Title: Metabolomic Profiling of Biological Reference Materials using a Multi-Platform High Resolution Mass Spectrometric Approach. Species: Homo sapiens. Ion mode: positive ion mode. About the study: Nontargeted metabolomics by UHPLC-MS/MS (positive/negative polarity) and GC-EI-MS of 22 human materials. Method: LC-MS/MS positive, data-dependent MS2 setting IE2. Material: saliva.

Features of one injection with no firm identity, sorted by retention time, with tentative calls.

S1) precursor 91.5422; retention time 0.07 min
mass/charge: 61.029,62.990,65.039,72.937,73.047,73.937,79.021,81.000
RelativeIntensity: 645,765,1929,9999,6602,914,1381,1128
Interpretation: No confident formula. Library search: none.

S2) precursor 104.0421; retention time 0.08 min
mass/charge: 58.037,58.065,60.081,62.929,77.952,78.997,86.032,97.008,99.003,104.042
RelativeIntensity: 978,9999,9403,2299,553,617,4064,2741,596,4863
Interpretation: Best ion formula, uncertain: C4H7O3+. What was isolated is the M+1 isotope of that ion.

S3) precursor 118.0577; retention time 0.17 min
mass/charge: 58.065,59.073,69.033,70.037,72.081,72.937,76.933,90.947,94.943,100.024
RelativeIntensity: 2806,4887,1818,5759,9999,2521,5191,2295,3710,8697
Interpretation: Best ion formula, uncertain: C5H9O3+. What was isolated is the M+1 isotope of that ion.

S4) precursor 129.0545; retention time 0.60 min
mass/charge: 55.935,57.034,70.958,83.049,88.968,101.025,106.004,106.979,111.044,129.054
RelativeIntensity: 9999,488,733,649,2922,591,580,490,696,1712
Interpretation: Best ion formula, uncertain: C6H9O3+. Some main peaks are unassigned, so the spectrum may be mixed.

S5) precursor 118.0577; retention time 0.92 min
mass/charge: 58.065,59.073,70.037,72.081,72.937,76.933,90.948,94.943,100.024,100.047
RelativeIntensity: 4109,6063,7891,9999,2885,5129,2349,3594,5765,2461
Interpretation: Ion formula C5H9O3+; adduct and structure open. What was isolated is the M+1 isotope of that ion.

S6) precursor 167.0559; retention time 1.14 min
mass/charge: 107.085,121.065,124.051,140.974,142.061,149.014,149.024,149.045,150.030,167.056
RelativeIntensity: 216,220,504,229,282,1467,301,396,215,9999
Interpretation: Likely formula C6H6N4O2 ([M+H]+, ion C6H7N4O2+).

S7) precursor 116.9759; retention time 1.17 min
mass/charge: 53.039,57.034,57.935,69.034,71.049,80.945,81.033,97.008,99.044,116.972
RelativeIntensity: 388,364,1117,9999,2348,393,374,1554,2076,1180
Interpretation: No confident formula. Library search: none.

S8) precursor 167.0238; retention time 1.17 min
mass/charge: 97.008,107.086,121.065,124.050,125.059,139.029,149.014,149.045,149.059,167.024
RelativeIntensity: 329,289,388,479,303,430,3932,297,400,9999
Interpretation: Mass differences fit H2O to 149.014, CO to 139.029. No confident formula. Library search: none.

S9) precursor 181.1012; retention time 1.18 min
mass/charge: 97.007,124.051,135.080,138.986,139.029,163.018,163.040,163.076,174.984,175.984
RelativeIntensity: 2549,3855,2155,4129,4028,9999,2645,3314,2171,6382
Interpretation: No confident formula. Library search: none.

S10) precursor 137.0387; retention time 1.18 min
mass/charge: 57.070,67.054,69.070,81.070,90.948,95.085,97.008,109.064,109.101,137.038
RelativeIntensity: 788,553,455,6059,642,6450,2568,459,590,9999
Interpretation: No confident formula. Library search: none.

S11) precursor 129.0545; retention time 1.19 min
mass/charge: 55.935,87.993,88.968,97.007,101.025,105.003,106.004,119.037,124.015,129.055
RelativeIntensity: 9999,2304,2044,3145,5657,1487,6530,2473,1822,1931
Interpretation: Best ion formula, uncertain: C6H9O3+. Another ion of the same compound would help confirm this. Some main peaks are unassigned, so the spectrum may be mixed.

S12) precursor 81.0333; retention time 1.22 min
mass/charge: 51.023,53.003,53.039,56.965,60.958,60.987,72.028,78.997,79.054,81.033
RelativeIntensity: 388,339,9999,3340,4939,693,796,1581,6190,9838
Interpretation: Ion formula C5H5O+; adduct and structure open. This scan alone may not settle the call.

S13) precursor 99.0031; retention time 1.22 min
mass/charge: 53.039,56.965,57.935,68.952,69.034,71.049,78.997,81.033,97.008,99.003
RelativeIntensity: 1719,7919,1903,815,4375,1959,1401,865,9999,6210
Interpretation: Mass differences fit HF to 78.997. No confident formula. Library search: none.

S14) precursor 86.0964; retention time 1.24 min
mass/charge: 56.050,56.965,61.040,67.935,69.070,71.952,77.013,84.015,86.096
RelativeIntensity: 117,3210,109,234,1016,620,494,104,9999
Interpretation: Ion formula C5H12N+; adduct and structure open. This scan alone may not settle the call.

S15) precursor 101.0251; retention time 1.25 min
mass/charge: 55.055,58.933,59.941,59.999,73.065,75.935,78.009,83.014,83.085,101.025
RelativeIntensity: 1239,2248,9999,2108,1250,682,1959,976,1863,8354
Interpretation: No confident formula. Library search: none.
